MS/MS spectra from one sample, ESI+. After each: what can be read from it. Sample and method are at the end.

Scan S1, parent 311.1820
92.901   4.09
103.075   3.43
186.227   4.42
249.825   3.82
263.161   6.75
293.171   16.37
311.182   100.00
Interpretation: Mass differences fit H2O to 293.171. Best ion formula, uncertain: C15H28NaO5+. It comes off at 2.6 min.

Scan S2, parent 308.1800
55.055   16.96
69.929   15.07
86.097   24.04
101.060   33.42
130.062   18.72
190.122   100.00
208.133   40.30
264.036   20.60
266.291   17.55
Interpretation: Low-mass fragments fit 101.060 C5H9O2+, 86.097 C5H12N+, 55.055 C4H7+. Often a marker: 86.097 (leucine or isoleucine immonium); isomers are possible. It comes off at 2.6 min.

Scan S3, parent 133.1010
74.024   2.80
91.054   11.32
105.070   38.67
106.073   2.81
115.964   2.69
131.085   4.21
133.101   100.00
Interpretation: Mass differences fit C2H4 to 105.070, C3H6 to 91.054. Composition C10H13+; not identified further. This scan alone may not settle the call. It comes off at 2.6 min.

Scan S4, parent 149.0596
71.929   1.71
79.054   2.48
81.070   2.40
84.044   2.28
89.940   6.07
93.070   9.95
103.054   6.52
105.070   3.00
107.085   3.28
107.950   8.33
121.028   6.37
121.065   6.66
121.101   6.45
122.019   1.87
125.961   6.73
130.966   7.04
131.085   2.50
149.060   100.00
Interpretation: Mass differences fit CO to 121.065, C2H4 to 121.028, CO2 to 105.070, CH2O2 to 103.054. Best ion formula, uncertain: C9H9O2+. It comes off at 2.6 min.

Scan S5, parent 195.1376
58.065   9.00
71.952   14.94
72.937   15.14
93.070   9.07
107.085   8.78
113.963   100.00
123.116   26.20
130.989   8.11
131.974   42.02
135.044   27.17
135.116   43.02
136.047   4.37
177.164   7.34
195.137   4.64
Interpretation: Mass differences fit C2H4O2 to 135.116. C12H19O2+; most likely C12H18O2 as [M+H]+. No structure assigned. Much of the strong signal is not assigned to this ion. It comes off at 2.7 min.

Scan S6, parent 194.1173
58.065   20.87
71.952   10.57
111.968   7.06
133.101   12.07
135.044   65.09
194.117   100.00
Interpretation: Mass differences fit C3H9N to 135.044. [M]+ of C11H16NO2; best candidate, uncertain: (4-carboxyphenyl)methyl-trimethylazanium, C[N+](C)(C)Cc1ccc(C(=O)O)cc1. It comes off at 2.7 min.
Chance of each structure for C11H16NO2 [M]+: (4-carboxyphenyl)methyl-trimethylazanium, C[N+](C)(C)Cc1ccc(C(=O)O)cc1 0.55; (3-carboxyphenyl)methyl-trimethylazanium, C[N+](C)(C)Cc1cccc(C(=O)O)c1 0.06; other 0.39

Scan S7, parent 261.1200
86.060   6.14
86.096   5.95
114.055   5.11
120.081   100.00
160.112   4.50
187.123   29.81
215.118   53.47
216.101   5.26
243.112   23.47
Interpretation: Best ion formula, uncertain: C14H17N2O3+. It comes off at 2.8 min.

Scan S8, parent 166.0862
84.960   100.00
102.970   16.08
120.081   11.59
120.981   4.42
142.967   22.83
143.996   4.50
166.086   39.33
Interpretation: Mass differences fit CH2O2 to 120.081. Composition C9H12NO2+; not identified further. Much of the strong signal is not assigned to this ion. It comes off at 2.8 min.

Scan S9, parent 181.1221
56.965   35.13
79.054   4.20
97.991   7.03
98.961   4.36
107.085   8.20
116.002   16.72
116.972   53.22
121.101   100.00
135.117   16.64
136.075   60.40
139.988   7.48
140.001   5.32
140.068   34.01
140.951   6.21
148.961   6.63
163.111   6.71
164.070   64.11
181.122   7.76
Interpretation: Mass differences fit CH2O2 to 135.117, C2H4O2 to 121.101. C11H17O2+; most likely C11H16O2 as [M+H]+. No structure assigned. Much of the strong signal is not assigned to this ion. It comes off at 2.8 min.

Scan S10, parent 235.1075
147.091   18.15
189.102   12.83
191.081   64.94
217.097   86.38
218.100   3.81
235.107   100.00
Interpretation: Mass differences fit H2O to 217.097, CH2O2 to 189.102. [M+H]+ of C12H14N2O3; best candidate, uncertain: 4-(2-hydroxyethyl)-6,7-dimethyl-1H-quinoxaline-2,3-dione, Cc1cc2[nH]c(=O)c(=O)n(CCO)c2cc1C. It comes off at 2.9 min.
Chance of each structure for C12H14N2O3 [M+H]+: 4-(2-hydroxyethyl)-6,7-dimethyl-1H-quinoxaline-2,3-dione, Cc1cc2[nH]c(=O)c(=O)n(CCO)c2cc1C 0.56; other 0.44

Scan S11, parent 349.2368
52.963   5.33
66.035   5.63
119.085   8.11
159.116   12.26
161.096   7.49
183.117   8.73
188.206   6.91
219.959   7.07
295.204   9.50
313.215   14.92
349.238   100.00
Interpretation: Mass differences fit 3 H2O to 295.204. Composition C21H33O4+; not identified further. Class: Steroids and steroid derivatives. It comes off at 2.9 min.
Chance of each structure: CC12CCC(O)CC1CCC1C2C(O)CC2(C)C1CCC2(O)C(=O)CO as [M+H-H2O]+ 0.30; 3b,15b,17a-Trihydroxy-pregnenone, CC(=O)C1(O)CC(O)C2C3CC=C4CC(O)CCC4(C)C3CCC21C as [M+H]+ 0.05; CC(=O)C1CC(O)C2(O)C3CC=C4CC(O)CCC4(C)C3CCC12C as [M+H]+ 0.04; other 0.61

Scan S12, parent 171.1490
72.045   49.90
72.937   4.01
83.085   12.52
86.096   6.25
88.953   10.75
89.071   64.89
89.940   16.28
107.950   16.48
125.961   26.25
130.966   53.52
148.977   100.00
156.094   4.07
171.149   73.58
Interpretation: Best ion formula, uncertain: C9H19N2O+. Much of the strong signal is not assigned to this ion. It comes off at 2.9 min.

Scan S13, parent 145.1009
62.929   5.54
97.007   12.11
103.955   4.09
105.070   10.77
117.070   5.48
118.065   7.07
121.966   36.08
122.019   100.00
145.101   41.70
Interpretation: Composition C11H13+; not identified further. This scan alone may not settle the call. Much of the strong signal is not assigned to this ion. It comes off at 3.0 min.

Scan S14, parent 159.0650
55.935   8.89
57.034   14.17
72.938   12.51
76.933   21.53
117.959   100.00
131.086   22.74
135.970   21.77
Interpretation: Reads as inorganic or metal-containing ion. This scan alone may not settle the call. It comes off at 3.0 min.

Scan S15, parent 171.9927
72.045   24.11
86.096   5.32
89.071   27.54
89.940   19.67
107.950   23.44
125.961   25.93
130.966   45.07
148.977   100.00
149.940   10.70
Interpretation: Reads as inorganic or metal-containing ion. It comes off at 3.0 min.

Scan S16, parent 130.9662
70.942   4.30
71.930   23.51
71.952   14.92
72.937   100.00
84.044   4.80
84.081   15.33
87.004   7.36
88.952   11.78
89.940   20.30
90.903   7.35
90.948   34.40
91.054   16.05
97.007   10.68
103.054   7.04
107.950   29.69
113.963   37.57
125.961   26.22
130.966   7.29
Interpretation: Reads as inorganic or metal-containing ion. It comes off at 3.1 min.

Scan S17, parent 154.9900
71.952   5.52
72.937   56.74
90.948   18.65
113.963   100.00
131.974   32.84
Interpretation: Reads as inorganic or metal-containing ion. It comes off at 3.1 min.

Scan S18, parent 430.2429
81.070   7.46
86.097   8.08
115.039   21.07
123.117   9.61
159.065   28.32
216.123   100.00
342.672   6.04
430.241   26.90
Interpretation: [M+H]+ of C21H35NO8, probably COC(=O)CCC(=O)OCCN1C(C)(C)CC(OC(=O)CCC(=O)OC)CC1(C)C. Class: Carboxylic acids and derivatives. It comes off at 3.1 min.
Chance of each structure for C21H35NO8 [M+H]+: COC(=O)CCC(=O)OCCN1C(C)(C)CC(OC(=O)CCC(=O)OC)CC1(C)C 0.76; other 0.24

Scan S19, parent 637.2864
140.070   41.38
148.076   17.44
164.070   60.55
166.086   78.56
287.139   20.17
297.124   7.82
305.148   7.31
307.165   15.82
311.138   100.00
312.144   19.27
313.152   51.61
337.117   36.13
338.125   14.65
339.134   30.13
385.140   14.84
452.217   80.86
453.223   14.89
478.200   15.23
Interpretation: Best ion formula, uncertain: C33H41N4O9+. This scan alone may not settle the call. It comes off at 3.1 min.

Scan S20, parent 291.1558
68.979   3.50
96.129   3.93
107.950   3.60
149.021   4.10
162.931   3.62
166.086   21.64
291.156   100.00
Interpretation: Best ion formula, uncertain: C15H24NaO4+. This scan alone may not settle the call. It comes off at 3.1 min.

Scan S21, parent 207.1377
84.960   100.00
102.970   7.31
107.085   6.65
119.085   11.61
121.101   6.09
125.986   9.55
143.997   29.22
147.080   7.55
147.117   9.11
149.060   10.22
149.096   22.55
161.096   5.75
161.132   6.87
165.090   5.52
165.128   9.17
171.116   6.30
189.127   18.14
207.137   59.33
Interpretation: Mass differences fit H2O to 189.127. Best ion formula, uncertain: C13H19O2+. Much of the strong signal is not assigned to this ion. It comes off at 3.2 min.

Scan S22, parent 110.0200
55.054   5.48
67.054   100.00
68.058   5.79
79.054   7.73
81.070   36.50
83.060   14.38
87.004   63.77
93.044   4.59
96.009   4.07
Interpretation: Likely magnesium adduct ion: MgC2H4N3O+. This scan alone may not settle the call. It comes off at 3.2 min.

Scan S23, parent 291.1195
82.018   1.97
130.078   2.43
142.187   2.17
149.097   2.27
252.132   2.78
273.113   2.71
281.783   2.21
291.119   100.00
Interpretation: Best ion formula, uncertain: C14H20NaO5+. This scan alone may not settle the call. It comes off at 3.2 min.

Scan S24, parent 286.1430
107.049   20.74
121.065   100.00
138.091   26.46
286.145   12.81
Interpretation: [M+H]+ of C17H19NO3, probably 3-(4-hydroxyphenyl)-N-[2-(4-hydroxyphenyl)ethyl]propanamide, O=C(CCc1ccc(O)cc1)NCCc1ccc(O)cc1. Class: Phenols. It comes off at 3.3 min.
Chance of each structure for C17H19NO3 [M+H]+: 3-(4-hydroxyphenyl)-N-[2-(4-hydroxyphenyl)ethyl]propanamide, O=C(CCc1ccc(O)cc1)NCCc1ccc(O)cc1 0.72; other 0.28

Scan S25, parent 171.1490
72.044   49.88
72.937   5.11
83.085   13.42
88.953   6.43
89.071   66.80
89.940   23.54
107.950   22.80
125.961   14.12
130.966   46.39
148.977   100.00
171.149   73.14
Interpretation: Best ion formula, uncertain: C9H19N2O+. It comes off at 3.3 min.

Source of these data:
Sample origin: Rattus norvegicus
Acquired on: Q Exactive
Study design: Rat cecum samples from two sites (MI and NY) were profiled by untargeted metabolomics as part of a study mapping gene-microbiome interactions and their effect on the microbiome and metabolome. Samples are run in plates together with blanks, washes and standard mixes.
Run details: material: cecum; setting: site MI; method: C18 reverse phase, positive mode, Q Exactive; extract: 50% MeOH
Project: CMI - SEED - Cecum Metabolomics
